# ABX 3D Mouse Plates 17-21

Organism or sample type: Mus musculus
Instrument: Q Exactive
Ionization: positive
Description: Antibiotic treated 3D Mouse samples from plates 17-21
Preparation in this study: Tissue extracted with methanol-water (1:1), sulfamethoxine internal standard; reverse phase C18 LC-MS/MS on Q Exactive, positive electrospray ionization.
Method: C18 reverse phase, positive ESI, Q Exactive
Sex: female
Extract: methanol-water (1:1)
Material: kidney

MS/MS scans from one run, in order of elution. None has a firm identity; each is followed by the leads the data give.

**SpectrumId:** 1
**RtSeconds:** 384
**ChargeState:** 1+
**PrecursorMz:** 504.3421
1) 86.0965/4153 <C5H12N+>
2) 104.1069/10000 <C5H14NO+>
3) 105.1100/346
4) 124.9999/471
5) 146.9816/797 <C2H5NaO4P+>
6) 163.0154/611
7) 184.0739/460
8) 445.2688/7119 <C21H43NaO6P+ (loss of C3H9N)>
9) 446.2728/1179
10) 504.3444/3357 <C24H52NNaO6P+ (precursor)>
ID: Tentatively the lipid LPC O-16:0 (C24H52NO6P, [M+Na]+).

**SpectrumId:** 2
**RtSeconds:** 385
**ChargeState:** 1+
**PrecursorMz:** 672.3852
1) 71.0732/574
2) 81.0699/557 <C6H9+>
3) 85.1012/561 <C6H13+>
4) 86.0966/8989 <C5H12N+>
5) 91.9088/635
6) 104.1068/1125 <C5H14NO+>
7) 146.9819/5459 <C2H5NaO4P+>
8) 184.0734/4226
9) 354.8106/597
10) 489.3184/10000
11) 490.3209/739
12) 500.8789/631
13) 613.3112/4204 <C29H51NaO10P+ (loss of C3H9N)>
14) 672.3813/777 <C32H60NNaO10P+ (precursor)>
ID: Probably PC 24:2;O2, C32H60NO10P, as [M+Na]+.

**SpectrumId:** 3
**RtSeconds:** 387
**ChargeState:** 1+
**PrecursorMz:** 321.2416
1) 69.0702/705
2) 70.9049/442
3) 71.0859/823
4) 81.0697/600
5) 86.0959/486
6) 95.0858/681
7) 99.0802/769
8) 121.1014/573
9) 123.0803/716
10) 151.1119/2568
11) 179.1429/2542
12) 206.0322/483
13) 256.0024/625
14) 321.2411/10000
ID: Small ions: 151.1119 C10H15O+, 123.0803 C8H11O+, 121.1014 C9H13+, 95.0858 C7H11+, 86.0959 C5H12N+, 81.0697 C6H9+, 71.0859 C5H11+, 69.0702 C5H9+. No confident formula. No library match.

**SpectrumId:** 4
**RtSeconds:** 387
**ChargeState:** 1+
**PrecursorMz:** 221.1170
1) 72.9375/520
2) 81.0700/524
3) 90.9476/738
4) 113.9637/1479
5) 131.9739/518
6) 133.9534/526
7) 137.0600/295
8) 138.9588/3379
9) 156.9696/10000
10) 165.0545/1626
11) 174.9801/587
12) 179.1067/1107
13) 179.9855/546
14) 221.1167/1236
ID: Ion C13H17O3+, likely [M+H]+ of C13H16O3; structure open. Some main peaks are unassigned, so the spectrum may be mixed.

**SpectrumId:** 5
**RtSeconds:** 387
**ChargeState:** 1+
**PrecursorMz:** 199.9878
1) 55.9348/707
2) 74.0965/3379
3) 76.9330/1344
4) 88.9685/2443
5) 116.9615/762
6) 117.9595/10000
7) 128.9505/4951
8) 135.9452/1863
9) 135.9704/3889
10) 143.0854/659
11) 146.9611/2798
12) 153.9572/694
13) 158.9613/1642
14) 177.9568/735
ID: Reads as inorganic or metal-containing ion.

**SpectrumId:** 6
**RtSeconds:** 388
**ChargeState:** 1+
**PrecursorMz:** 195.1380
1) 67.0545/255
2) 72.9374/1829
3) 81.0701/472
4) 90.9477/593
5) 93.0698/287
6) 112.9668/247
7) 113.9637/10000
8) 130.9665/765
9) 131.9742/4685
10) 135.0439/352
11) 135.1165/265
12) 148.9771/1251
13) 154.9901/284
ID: Ion C12H19O2+, likely [M+H]+ of C12H18O2; structure open. Some main peaks are unassigned, so the spectrum may be mixed.

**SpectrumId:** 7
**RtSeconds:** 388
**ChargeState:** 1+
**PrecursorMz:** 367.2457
1) 67.0546/441 <C5H7+>
2) 71.0858/1776 <C5H11+>
3) 81.0702/748 <C6H9+>
4) 95.0852/465 <C7H11+>
5) 99.0801/543 <C6H11O+>
6) 100.1120/3350
7) 107.0491/1544 <C7H7O+>
8) 142.1216/451
9) 163.1111/1448 <C11H15O+>
10) 173.0957/599 <C12H13O+>
11) 184.0730/491 <C9H12O4+•>
12) 277.2156/478 <C18H29O2+ (loss of C3H6O3)>
13) 308.2562/2876
14) 367.2467/10000 <C21H35O5+ (precursor)>
ID: Ion formula probably C21H35O5+. A better scan would help confirm this.

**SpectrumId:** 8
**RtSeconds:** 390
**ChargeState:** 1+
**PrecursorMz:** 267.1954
1) 79.0544/1293 <C6H7+>
2) 81.0700/7065 <C6H9+>
3) 83.0855/2644 <C6H11+>
4) 93.0697/1097 <C7H9+>
5) 95.0854/4880 <C7H11+>
6) 98.9844/1295
7) 107.0856/2932 <C8H11+>
8) 109.0646/10000 <C7H9O+>
9) 109.1011/1937 <C8H13+>
10) 119.0854/2603 <C9H11+>
11) 121.1005/1901 <C9H13+>
12) 123.0804/1243 <C8H11O+>
13) 220.9060/3528
14) 235.1693/7754 <C15H23O2+ (loss of CH4O)>
ID: Tentatively the lipid FA 15:3;O methyl ester (C16H26O3, [M+H]+).

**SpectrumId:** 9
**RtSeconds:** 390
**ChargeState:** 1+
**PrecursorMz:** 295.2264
1) 67.0545/2524 <C5H7+>
2) 69.0702/3022 <C5H9+>
3) 81.0700/3652 <C6H9+>
4) 91.0543/2820 <C7H7+>
5) 93.0699/3027 <C7H9+>
6) 95.0854/3442 <C7H11+>
7) 107.0857/2634 <C8H11+>
8) 121.1011/2568 <C9H13+>
9) 135.1169/1548 <C10H15+>
10) 165.1275/3022 <C11H17O+>
11) 179.1426/2749 <C12H19O+>
12) 231.8997/3472
13) 277.2152/9062 <C18H29O2+ (loss of H2O)>
14) 295.2259/10000 <C18H31O3+ (precursor)>
ID: Ion C18H31O3+, likely [M+H]+ of C18H30O3; structure open.

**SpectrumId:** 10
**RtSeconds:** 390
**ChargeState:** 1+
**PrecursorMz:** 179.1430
1) 67.0546/3787 <C5H7+>
2) 72.9373/2903
3) 79.0544/2930 <C6H7+>
4) 81.0700/5015 <C6H9+ (loss of C6H10O)>
5) 90.9477/2361
6) 91.0542/2717 <C7H7+ (loss of C5H12O)>
7) 93.0698/2202 <C7H9+ (loss of C5H10O)>
8) 95.0855/4773 <C7H11+ (loss of C5H8O)>
9) 113.9636/2144
10) 119.0855/2639 <C9H11+ (loss of C3H8O)>
11) 138.9587/3379
12) 155.9747/1979
13) 156.9694/10000
14) 179.1429/7451 <C12H19O+ (precursor)>
ID: Composition C12H19O+; not identified further.

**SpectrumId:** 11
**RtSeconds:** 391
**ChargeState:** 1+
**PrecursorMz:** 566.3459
1) 86.0965/1548 <C5H12N+>
2) 99.0438/708 <C5H7O2+>
3) 104.1068/320
4) 125.0000/709 <C2H6O4P+>
5) 180.7886/228
6) 184.0733/10000 <C5H15NO4P+>
7) 185.0760/346
8) 195.0281/205
9) 313.2732/1134 <C19H37O3+>
10) 327.7694/234
11) 339.2898/446 <C21H39O3+>
12) 412.3144/276
13) 441.0221/209
14) 472.9801/205
ID: Tentatively the lipid PE 22:1;O (C27H52NO9P, [M+H]+). A better scan would help confirm this.

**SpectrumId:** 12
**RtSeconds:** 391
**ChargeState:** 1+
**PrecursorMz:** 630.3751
1) 57.0703/609 <C4H9+>
2) 71.0859/356
3) 85.1011/571 <C6H13+>
4) 86.0965/8599 <C5H12N+>
5) 95.0855/350
6) 146.9816/5605 <C2H5NaO4P+>
7) 184.0732/3716
8) 313.2731/2959 <C19H37O3+>
9) 447.3078/10000 <C25H44NaO5+>
10) 448.3105/1768
11) 571.3018/4546 <C27H49NaO9P+ (loss of C3H9N)>
12) 572.3036/1332
13) 615.5553/364
14) 630.3748/429 <C30H58NNaO9P+ (precursor)>
ID: Tentatively the lipid PC 22:1;O (C30H58NO9P, [M+Na]+).

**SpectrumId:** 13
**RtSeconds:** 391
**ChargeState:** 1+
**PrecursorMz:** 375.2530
1) 55.0183/1414 <C3H3O+>
2) 57.0340/1149 <C3H5O+>
3) 73.0286/1053 <C3H5O2+>
4) 129.0545/10000 <C6H9O3+>
5) 130.0581/389
6) 335.1670/245
7) 375.2515/524 <C23H35O4+ (precursor)>
ID: Tentatively the lipid MG 20:5;O (C23H36O5, [M+H-H2O]+). A better scan would help confirm this.

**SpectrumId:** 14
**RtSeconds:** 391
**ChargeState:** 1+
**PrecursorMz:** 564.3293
1) 56.0500/3337 <C3H6N+>
2) 71.0859/2046 <C5H11+>
3) 81.0701/1722 <C6H9+>
4) 85.0284/2729 <C4H5O2+>
5) 95.0856/1783 <C7H11+>
6) 99.0440/10000 <C5H7O2+>
7) 126.0914/1748 <C7H12NO+>
8) 154.0264/4873 <C3H9NO4P+>
9) 173.0807/3191 <C8H13O4+>
10) 313.2735/5977 <C19H37O3+>
11) 411.3102/9663 <C24H43O5+>
12) 412.3146/1688
13) 423.3097/5024 <C25H43O5+>
14) 564.3281/2091 <C27H51NO9P+ (precursor)>
ID: Tentatively the lipid PE 22:2;O (C27H50NO9P, [M+H]+). A better scan would help confirm this.

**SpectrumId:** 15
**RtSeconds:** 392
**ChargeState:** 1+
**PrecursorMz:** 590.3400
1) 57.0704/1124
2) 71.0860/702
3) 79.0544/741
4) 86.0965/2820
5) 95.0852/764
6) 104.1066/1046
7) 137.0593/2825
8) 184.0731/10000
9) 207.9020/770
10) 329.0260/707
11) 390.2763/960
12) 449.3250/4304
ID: Small ions: 104.1066 C5H14NO+, 95.0852 C7H11+, 86.0965 C5H12N+, 79.0544 C6H7+, 71.0860 C5H11+, 57.0704 C4H9+. No confident formula. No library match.

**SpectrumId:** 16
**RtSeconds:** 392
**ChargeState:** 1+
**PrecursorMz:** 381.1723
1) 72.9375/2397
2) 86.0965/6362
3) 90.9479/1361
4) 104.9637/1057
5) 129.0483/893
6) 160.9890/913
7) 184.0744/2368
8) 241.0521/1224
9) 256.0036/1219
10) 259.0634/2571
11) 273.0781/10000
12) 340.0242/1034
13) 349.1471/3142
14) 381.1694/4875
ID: Likely iron adduct ion: FeC17H31N3O3+.

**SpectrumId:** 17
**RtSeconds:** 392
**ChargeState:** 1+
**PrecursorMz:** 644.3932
1) 57.0339/559 <C3H5O+>
2) 57.0703/2058 <C4H9+>
3) 71.0732/498
4) 71.0859/1790 <C5H11+>
5) 85.1014/952 <C6H13+>
6) 86.0965/10000 <C5H12N+>
7) 104.1069/437 <C5H14NO+>
8) 146.9817/6636 <C2H5NaO4P+>
9) 184.0733/9756
10) 461.2773/723
11) 461.3234/3892 <C26H46NaO5+>
12) 495.9790/469
13) 585.3184/9116 <C28H51NaO9P+ (loss of C3H9N)>
14) 644.3882/624 <C31H60NNaO9P+ (precursor)>
ID: Ion formula probably C31H60NNaO9P+.

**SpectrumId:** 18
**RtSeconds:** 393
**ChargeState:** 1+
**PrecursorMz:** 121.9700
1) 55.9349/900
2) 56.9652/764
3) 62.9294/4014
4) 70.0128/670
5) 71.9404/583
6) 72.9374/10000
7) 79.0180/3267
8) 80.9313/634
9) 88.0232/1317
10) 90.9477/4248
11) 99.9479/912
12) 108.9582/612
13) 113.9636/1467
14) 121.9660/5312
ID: Reads as inorganic or metal-containing ion.

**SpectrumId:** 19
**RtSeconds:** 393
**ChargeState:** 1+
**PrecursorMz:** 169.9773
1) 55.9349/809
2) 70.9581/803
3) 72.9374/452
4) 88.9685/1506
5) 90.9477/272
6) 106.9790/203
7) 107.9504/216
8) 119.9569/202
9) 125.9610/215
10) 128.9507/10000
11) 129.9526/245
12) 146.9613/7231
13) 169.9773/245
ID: Reads as inorganic or metal-containing ion.

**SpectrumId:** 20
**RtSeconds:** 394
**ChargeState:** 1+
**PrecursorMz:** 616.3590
1) 57.0703/396
2) 71.0494/1598 <C4H7O+>
3) 86.0965/6504 <C5H12N+>
4) 95.0856/340
5) 99.0441/455 <C5H7O2+>
6) 146.9820/4534 <C2H5NaO4P+>
7) 184.0737/2372
8) 411.3085/554 <C22H44NaO5+>
9) 433.2925/10000 <C24H42NaO5+>
10) 434.2955/1042
11) 475.3442/469
12) 557.2849/4375 <C26H47NaO9P+ (loss of C3H9N)>
13) 558.2881/440
14) 616.3580/1384 <C29H56NNaO9P+ (precursor)>
ID: Tentatively the lipid PC 21:1;O (C29H56NO9P, [M+Na]+).

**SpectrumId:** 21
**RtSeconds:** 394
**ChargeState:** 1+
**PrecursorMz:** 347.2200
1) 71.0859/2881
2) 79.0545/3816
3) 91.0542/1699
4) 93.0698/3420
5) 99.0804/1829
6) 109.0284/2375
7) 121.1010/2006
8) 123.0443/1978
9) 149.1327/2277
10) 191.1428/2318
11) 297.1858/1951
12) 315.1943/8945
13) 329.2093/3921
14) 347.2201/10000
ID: Mass differences fit H2O to 329.2093, CH4O to 315.1943. Small ions: 149.1327 C11H17+, 123.0443 C7H7O2+, 121.1010 C9H13+, 109.0284 C6H5O2+, 99.0804 C6H11O+, 93.0698 C7H9+, 91.0542 C7H7+, 79.0545 C6H7+, 71.0859 C5H11+. Candidate ion formulas, none certain: C19H32NaO4+, score 0.12. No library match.

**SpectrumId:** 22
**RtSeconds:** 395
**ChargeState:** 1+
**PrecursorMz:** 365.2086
1) 69.0701/609 <C5H9+>
2) 79.0544/1187 <C6H7+>
3) 81.0699/1257 <C6H9+>
4) 93.0700/1100 <C7H9+>
5) 95.0852/577 <C7H11+>
6) 107.0491/1438 <C7H7O+>
7) 121.0650/648 <C8H9O+>
8) 131.0854/585 <C10H11+>
9) 163.0757/1145 <C10H11O2+>
10) 184.0735/526
11) 191.1429/10000 <C13H19O+>
12) 192.1462/550
13) 315.1964/580
14) 365.2063/6343 <C19H29N2O5+ (precursor)>
ID: Ion formula probably C19H29N2O5+.

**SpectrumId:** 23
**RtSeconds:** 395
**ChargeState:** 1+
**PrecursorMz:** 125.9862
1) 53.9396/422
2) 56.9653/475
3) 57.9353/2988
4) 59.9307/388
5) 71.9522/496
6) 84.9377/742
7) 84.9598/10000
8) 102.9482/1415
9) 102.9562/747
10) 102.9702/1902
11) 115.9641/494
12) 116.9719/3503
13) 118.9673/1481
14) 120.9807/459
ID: Reads as inorganic or metal-containing ion.

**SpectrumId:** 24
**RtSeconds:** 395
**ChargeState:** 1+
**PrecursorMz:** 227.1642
1) 56.0500/2433
2) 67.0546/6333 <C5H7+>
3) 79.0543/2354 <C6H7+>
4) 81.0701/10000 <C6H9+>
5) 93.0700/8364 <C7H9+>
6) 95.0857/3286 <C7H11+>
7) 97.0648/2383 <C6H9O+>
8) 107.0853/3298 <C8H11+>
9) 121.1012/2488 <C9H13+>
10) 133.1012/2314 <C10H13+ (loss of C3H10O3)>
11) 135.1166/2949 <C10H15+ (loss of C3H8O3)>
12) 149.1325/9307 <C11H17+ (loss of C2H6O3)>
13) 159.1168/3982 <C12H15+ (loss of CH8O3)>
14) 195.1381/2211 <C12H19O2+ (loss of CH4O)>
ID: Ion C13H23O3+, likely [M+H]+ of C13H22O3; structure open. Likely class: Fatty Acyls.

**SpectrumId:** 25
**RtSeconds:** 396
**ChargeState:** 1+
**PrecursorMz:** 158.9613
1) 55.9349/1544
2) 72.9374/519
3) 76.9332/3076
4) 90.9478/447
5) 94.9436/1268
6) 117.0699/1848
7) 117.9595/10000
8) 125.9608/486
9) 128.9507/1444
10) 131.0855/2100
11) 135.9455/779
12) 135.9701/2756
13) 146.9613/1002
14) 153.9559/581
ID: Reads as inorganic or metal-containing ion.

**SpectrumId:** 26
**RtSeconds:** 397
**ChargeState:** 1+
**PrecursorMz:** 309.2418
1) 67.0546/1929 <C5H7+>
2) 69.0702/1617 <C5H9+>
3) 79.0543/1499 <C6H7+>
4) 81.0700/2759 <C6H9+>
5) 93.0699/2488 <C7H9+>
6) 95.0492/1846 <C6H7O+>
7) 95.0855/2539 <C7H11+>
8) 107.0856/1626 <C8H11+>
9) 121.1012/1790 <C9H13+>
10) 133.1012/1837 <C10H13+>
11) 147.1167/1379 <C11H15+>
12) 277.2158/10000 <C18H29O2+ (loss of CH4O)>
13) 278.2195/1447
14) 309.2439/2690 <C19H33O3+ (precursor)>
ID: Probably FA 18:3;O methyl ester, C19H32O3, as [M+H]+.

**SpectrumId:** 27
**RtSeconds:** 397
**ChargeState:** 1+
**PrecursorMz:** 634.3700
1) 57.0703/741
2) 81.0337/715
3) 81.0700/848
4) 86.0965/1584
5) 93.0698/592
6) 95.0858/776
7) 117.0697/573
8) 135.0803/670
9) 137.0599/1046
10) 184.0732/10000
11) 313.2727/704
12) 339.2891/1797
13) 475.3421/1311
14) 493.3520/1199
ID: Mass differences fit C2H8NO4P to 493.3520. Small ions: 135.0803 C9H11O+, 117.0697 C9H9+, 95.0858 C7H11+, 93.0698 C7H9+, 86.0965 C5H12N+, 81.0700 C6H9+, 81.0337 C5H5O+, 57.0703 C4H9+. Candidate ion formulas, none certain: C31H57NO10P+, score 0.21. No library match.

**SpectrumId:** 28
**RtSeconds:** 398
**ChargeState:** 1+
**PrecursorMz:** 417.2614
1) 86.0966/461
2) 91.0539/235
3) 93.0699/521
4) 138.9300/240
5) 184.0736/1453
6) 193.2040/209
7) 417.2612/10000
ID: Small ions: 93.0699 C7H9+, 91.0539 C7H7+, 86.0966 C5H12N+. No confident formula. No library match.

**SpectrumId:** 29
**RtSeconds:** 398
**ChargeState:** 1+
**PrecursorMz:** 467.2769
1) 57.0704/2417 <C4H9+>
2) 67.0546/814 <C5H7+>
3) 69.0702/499 <C5H9+>
4) 71.0858/2172 <C5H11+>
5) 81.0700/1087 <C6H9+>
6) 85.1013/1254 <C6H13+>
7) 95.0855/1819 <C7H11+>
8) 98.9841/1370 <H4O4P+>
9) 109.1011/1128 <C8H13+>
10) 155.0103/5913 <C3H8O5P+>
11) 184.0737/909
12) 313.2733/10000 <C19H37O3+>
13) 314.2755/921
14) 449.2665/919 <C22H42O7P+ (loss of H2O)>
ID: Ion formula probably C22H44O8P+. Likely class: Glycerophospholipids.
